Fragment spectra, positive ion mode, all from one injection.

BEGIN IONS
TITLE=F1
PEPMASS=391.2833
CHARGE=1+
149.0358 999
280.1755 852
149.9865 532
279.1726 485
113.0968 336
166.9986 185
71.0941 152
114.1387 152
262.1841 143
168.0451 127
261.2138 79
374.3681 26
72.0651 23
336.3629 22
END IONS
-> Ion formula C24H39O4+; adduct and structure open. This scan alone may not settle the call. Much of the strong signal is not assigned to this ion. Eluted at 25.8 min.

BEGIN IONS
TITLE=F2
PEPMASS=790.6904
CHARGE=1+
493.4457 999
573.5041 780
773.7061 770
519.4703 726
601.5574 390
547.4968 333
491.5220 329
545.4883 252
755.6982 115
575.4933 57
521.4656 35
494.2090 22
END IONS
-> Tentative composition C49H92NO6+. Eluted at 26.0 min.

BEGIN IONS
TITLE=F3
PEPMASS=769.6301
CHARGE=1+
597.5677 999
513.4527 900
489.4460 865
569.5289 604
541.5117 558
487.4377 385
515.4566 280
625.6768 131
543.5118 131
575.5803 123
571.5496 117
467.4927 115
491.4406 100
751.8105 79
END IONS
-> Ion formula C47H86NaO6+; adduct and structure open. This scan alone may not settle the call. Eluted at 26.0 min.

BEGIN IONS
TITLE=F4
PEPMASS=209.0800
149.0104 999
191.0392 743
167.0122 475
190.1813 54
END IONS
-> Tentative composition C11H13O4+. This scan alone may not settle the call. Much of the strong signal is not assigned to this ion. Eluted at 26.1 min.

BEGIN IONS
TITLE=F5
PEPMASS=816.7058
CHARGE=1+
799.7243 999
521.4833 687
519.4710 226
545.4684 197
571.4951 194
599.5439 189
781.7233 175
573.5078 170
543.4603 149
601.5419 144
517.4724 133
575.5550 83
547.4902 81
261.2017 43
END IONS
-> Tentative composition C51H94NO6+. Eluted at 26.3 min.

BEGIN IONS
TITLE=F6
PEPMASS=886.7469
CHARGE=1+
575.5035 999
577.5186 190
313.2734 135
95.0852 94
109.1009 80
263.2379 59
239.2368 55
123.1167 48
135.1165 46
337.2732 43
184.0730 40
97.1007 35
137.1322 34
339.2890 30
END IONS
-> C55H100NO7+; most likely C55H96O7 as [M+NH4]+. No structure assigned. Likely class: Glycerolipids. Eluted at 26.3 min.
Fragment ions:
- 95.0852 = C7H11+
- 109.1009 = C8H13+
- 123.1167 = C9H15+
- 135.1165 = C10H15+
- 239.2368 = C16H31O+
- 263.2379 = C18H31O+
- 313.2734 = C19H37O3+
- 337.2732 = C21H37O3+
- 575.5035 = C37H67O4+
- 577.5186 = C37H69O4+

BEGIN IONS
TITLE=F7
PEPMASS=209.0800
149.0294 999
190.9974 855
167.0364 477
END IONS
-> Tentative composition C11H13O4+. This scan alone may not settle the call. Much of the strong signal is not assigned to this ion. Eluted at 26.5 min.

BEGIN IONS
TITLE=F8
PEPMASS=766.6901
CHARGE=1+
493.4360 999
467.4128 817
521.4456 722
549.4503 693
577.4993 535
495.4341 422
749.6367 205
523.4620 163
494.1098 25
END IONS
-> Ion formula C47H92NO6+; adduct and structure open. Eluted at 26.5 min.

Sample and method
Acquired on: LTQ Velos ETD
Run type: pooled QC
Method: LC-MS/MS lipidomics, positive mode
Dataset: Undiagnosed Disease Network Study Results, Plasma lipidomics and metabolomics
